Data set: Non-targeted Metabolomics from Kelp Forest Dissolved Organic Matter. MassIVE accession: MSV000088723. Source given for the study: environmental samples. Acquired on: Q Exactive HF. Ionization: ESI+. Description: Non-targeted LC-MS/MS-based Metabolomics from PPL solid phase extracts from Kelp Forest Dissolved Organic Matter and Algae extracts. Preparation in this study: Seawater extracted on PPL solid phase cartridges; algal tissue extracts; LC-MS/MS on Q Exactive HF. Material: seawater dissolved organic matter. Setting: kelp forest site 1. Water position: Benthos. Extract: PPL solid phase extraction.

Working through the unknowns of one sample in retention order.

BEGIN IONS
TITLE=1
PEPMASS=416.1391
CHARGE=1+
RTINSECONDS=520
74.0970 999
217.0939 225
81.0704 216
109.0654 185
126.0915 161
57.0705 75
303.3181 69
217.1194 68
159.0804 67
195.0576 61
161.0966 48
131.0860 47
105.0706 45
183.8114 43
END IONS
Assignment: Fragments with one fitting formula: 126.0915 C7H12NO+, 109.0654 C7H9O+, 81.0704 C6H9+, 74.0970 C4H12N+, 57.0705 C4H9+. No confident formula. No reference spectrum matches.

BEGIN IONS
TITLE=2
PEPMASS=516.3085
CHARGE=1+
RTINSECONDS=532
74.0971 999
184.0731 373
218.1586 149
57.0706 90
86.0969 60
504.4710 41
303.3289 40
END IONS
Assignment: A weak lead: LPC 18:4, C26H46NO7P, [M+H]+. (p = 0.60).
Peaks:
57.0706: C4H9+
74.0971: C4H12N+
86.0969: C5H12N+
184.0731: C5H15NO4P+

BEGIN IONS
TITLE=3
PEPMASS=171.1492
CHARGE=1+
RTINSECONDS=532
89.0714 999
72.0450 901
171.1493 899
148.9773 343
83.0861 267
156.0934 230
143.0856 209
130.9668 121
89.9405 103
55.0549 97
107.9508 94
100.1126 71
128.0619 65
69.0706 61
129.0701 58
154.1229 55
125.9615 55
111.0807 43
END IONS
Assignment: Ion C9H19N2O+, likely [M+H]+ of C9H18N2O; structure open. (p = 0.87).
Candidates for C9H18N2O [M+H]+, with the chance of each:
24% 3-Cyclohexyl-1,1-dimethylurea, CN(C)C(=O)NC1CCCCC1
76% other
Peaks:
55.0549: C4H7+
69.0706: C5H9+
72.0450: C3H6NO+ (loss of C6H13N)
83.0861: C6H11+ (loss of C3H8N2O)
89.0714: C3H9N2O+ (loss of C6H10)
100.1126: C6H14N+ (loss of C3H5NO)
111.0807: C7H11O+ (loss of C2H8N2)
154.1229: C9H16NO+ (loss of NH3)
171.1493: C9H19N2O+ (precursor)
